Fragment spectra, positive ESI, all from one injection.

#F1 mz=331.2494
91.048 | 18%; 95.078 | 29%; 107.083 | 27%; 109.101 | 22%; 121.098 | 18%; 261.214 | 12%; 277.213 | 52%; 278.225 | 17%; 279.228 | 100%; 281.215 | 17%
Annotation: By mass alone: 109.101 C8H13+. Tentative formulas, best first: C18H35O5+ (56% of fragment height). Observed at 826 s.

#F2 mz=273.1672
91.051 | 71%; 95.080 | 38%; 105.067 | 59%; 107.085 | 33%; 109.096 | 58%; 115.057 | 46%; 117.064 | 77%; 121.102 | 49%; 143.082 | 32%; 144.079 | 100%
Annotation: By mass alone: 121.102 C9H13+. Observed at 814 s.

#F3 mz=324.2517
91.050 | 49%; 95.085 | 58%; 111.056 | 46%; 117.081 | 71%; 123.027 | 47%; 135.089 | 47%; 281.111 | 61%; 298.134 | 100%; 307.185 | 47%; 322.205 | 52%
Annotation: By mass alone: 111.056 C5H7N2O+. Observed at 807 s.

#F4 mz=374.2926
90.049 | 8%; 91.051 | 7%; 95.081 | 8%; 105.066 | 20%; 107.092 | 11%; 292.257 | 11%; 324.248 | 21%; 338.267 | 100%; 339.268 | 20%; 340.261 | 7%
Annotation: Precursor loses 2 H2O to 338.267. Tentative formulas, best first: C20H40NO5+ (41% of fragment height). If right, neutral C20H39NO5, [M+H]+. If C20H40NO5+: peaks explained: 338.267 C20H36NO3+, 324.248 C19H34NO3+. Observed at 853 s.

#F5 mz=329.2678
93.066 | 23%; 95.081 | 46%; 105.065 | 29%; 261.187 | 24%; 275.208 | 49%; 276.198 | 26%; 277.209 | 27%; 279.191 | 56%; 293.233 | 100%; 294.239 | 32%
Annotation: Best ion formula, uncertain: C19H37O4+. Another ion of the same compound would help confirm this. Much of the strong signal is not assigned to this ion. Observed at 878 s.

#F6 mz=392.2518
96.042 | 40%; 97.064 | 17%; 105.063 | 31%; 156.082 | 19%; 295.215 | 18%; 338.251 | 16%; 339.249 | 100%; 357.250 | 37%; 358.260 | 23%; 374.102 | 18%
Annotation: Precursor loses H2S to 358.260. Observed at 886 s.

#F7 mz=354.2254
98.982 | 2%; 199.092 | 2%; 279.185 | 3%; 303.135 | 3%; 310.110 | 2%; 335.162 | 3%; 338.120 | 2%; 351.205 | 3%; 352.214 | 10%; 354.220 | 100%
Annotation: Tentative formulas, best first: C19H32NO5+ (42% of fragment height). Observed at 750 s.

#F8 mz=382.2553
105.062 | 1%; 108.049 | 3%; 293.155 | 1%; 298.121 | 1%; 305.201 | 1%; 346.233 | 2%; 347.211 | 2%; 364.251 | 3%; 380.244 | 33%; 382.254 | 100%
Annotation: Best ion formula, uncertain: C19H37NNaO5+. Another ion of the same compound would help confirm this. Observed at 857 s.

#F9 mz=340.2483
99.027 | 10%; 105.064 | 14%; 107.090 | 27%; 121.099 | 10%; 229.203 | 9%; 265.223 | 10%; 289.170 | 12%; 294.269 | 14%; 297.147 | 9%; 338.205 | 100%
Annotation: Best ion formula, uncertain: C19H34NO4+. Much of the strong signal is not assigned to this ion. Observed at 893 s.

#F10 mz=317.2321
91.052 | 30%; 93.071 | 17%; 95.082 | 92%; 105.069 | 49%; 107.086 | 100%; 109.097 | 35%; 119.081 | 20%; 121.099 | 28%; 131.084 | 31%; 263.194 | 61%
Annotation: By mass alone: 107.086 C8H11+, 93.071 C7H9+. Observed at 748 s.

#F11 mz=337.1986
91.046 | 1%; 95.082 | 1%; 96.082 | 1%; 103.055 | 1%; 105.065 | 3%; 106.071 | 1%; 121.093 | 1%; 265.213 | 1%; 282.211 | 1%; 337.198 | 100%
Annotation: Best ion formula, uncertain: C17H30NaO5+. Another ion of the same compound would help confirm this. Observed at 879 s.

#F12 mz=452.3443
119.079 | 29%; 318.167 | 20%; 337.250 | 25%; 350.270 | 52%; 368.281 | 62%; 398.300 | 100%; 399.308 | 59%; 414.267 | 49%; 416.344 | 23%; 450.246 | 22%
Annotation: By mass alone: 119.079 C4H11N2O2+. Observed at 841 s.

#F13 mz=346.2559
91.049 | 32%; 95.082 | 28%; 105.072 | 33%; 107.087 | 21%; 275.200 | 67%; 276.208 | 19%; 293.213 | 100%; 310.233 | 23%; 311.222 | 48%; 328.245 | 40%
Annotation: Precursor loses H2O to 328.245, 2 H2O to 310.233. Tentative formulas, best first: C18H36NO5+ (57% of fragment height). If right, neutral C18H35NO5, [M+H]+. If C18H36NO5+: assigned ions: 328.245 C18H34NO4+, 311.222 C18H31O4+, 310.233 C18H32NO3+, 293.213 C18H29O3+, 275.200 C18H27O2+, 107.087 C8H11+. Observed at 838 s.

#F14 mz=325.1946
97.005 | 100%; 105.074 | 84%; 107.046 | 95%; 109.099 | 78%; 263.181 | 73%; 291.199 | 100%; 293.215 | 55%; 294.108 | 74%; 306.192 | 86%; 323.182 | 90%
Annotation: No annotation. Observed at 883 s.

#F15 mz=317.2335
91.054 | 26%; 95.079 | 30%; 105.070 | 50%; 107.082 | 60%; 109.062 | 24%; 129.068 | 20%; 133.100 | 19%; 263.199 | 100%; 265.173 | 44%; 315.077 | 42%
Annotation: Precursor loses 3 H2O to 263.199. Observed at 817 s.

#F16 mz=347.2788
95.082 | 30%; 105.069 | 11% (C8H9+); 107.083 | 15%; 109.101 | 33% (C8H13+); 121.102 | 11% (C9H13+); 123.110 | 9%; 275.231 | 29%; 293.245 | 100% (C19H33O2+ (3 H2O lost)); 294.249 | 24%; 295.231 | 10%
Annotation: C19H39O5+; most likely C19H38O5 as [M+H]+. No structure assigned. (p = 0.77). Observed at 874 s.

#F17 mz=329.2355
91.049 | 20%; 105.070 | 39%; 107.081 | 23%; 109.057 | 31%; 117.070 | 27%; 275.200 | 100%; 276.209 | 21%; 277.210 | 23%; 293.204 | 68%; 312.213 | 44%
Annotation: Precursor loses 3 H2O to 275.200. Observed at 840 s.

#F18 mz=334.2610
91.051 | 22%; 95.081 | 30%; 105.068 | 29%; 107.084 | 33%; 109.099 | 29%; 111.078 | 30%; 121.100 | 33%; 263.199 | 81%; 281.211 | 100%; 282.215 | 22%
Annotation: Tentative formulas, best first: C17H36NO5+ (71% of fragment height). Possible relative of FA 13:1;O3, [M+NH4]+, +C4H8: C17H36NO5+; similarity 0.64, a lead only. Observed at 763 s.

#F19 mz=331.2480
91.050 | 16%; 95.082 | 22%; 105.067 | 25%; 107.084 | 17% (C8H11+); 109.099 | 17% (C8H13+); 121.101 | 22% (C9H13+); 277.216 | 100% (C18H29O2+ (3 H2O lost)); 278.221 | 21%; 295.224 | 10% (C18H31O3+ (2 H2O lost)); 315.057 | 13%
Annotation: C18H35O5+; most likely C18H34O5 as [M+H]+. No structure assigned. Likely class: Fatty Acyls. (p = 0.84). Observed at 849 s.

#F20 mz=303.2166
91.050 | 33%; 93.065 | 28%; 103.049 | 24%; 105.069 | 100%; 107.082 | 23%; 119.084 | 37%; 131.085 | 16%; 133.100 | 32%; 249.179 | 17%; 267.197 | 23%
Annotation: Not annotated. Observed at 746 s.

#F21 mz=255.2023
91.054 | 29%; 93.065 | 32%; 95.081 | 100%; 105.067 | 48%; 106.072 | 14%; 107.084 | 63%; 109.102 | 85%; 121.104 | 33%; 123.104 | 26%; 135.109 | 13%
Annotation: No annotation. Observed at 834 s.

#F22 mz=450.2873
312.217 | 23% (C17H30NO4+); 324.253 | 21% (C19H34NO3+); 350.269 | 97% (C21H36NO3+); 368.277 | 90% (C21H38NO4+ (C4H2O2 lost)); 376.209 | 24% (C21H30NO5+ (C4H10O lost)); 388.249 | 22% (C23H34NO4+ (C2H6O2 lost)); 396.250 | 20% (C25H34NO3+ (3 H2O lost)); 414.269 | 100%; 415.276 | 21%; 432.276 | 25% (C25H38NO5+ (H2O lost))
Annotation: Best ion formula, uncertain: C25H40NO6+. (p = 0.56). Observed at 828 s.

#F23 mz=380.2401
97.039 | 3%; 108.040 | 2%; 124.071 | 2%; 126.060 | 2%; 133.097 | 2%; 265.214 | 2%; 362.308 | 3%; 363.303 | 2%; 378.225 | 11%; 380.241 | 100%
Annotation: Unknown. Observed at 888 s.

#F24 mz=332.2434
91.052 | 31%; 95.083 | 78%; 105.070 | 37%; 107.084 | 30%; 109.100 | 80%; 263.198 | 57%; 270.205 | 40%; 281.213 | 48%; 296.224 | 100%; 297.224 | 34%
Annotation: Best ion formula, uncertain: C17H34NO5+. Observed at 749 s.

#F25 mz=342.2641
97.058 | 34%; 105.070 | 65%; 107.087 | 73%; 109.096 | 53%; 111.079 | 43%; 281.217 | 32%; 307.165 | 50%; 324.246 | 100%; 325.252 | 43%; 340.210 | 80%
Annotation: Best ion formula, uncertain: C19H36NO4+. Observed at 856 s.

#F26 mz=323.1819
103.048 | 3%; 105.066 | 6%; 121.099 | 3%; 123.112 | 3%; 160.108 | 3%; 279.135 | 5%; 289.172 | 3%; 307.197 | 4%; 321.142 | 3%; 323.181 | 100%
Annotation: By mass alone: 103.048 C3H7N2O2+. Observed at 796 s.

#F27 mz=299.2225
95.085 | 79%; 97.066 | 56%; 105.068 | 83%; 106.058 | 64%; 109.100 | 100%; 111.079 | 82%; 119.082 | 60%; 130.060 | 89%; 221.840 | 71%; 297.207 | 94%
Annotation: Best ion formula, uncertain: C17H31O4+. Much of the strong signal is not assigned to this ion. Observed at 805 s.

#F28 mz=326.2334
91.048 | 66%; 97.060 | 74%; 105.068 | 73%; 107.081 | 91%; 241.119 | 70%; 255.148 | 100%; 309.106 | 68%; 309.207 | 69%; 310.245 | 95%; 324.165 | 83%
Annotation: Best ion formula, uncertain: C18H32NO4+. Much of the strong signal is not assigned to this ion. Observed at 798 s.

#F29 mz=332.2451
91.049 | 19%; 105.068 | 13% (C8H9+); 107.084 | 18% (C8H11+); 121.100 | 13% (C9H13+); 261.185 | 29% (C17H25O2+ (H9NO3 lost)); 263.201 | 22%; 279.194 | 100% (C17H27O3+ (2 H2O + NH3 lost)); 280.198 | 20%; 281.210 | 34%; 297.207 | 26% (C17H29O4+ (H2O + NH3 lost))
Annotation: Best ion formula, uncertain: C17H34NO5+. This scan alone may not settle the call. (p = 0.87). Observed at 881 s.

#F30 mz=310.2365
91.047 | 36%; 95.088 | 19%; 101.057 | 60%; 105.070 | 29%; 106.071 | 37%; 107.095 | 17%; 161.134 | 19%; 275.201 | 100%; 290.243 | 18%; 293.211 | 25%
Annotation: Best ion formula, uncertain: C18H32NO3+. Much of the strong signal is not assigned to this ion. Observed at 765 s.

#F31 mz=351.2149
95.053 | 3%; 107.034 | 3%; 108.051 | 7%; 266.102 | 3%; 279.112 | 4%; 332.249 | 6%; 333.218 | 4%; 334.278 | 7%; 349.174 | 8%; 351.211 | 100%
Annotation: Best ion formula, uncertain: C18H32NaO5+. Another ion of the same compound would help confirm this. Observed at 751 s.

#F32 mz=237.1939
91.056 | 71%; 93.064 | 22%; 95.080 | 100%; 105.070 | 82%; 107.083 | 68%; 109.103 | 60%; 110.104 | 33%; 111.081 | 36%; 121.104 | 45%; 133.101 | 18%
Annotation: Unassigned. Observed at 816 s.

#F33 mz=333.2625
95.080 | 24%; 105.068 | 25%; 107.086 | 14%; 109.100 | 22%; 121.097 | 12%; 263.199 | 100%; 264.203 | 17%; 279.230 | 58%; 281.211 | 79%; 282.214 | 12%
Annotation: Precursor loses 3 H2O to 279.230. By mass alone: 107.086 C8H11+. Tentative formulas, best first: C18H37O5+ (62% of fragment height). Observed at 804 s.

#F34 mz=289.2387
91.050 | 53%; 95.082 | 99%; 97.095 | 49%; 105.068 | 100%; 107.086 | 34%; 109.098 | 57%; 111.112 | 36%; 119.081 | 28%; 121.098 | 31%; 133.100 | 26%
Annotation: C16H33O4+; most likely C16H32O4 as [M+H]+. No structure assigned. Much of the strong signal is not assigned to this ion. Observed at 891 s.

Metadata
Species: Bacteria (unidentified marine isolate)
Instrument: micrOTOF-Q II
Study design: Marine bacteria isolates were grown in A1 liquid medium and extracted with ethyl acetate for molecular networking. Isolates are annotated with insecticidal and cytotoxic activity and origin.
Preparation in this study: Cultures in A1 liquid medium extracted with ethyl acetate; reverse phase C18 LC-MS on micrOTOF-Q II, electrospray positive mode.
Sample: material: bacterial culture extract; insecticidal activity class: C; medium: A1 liquid medium; method: C18 reverse phase, ESI positive, micrOTOF-Q II; extract: ethyl acetate
Title: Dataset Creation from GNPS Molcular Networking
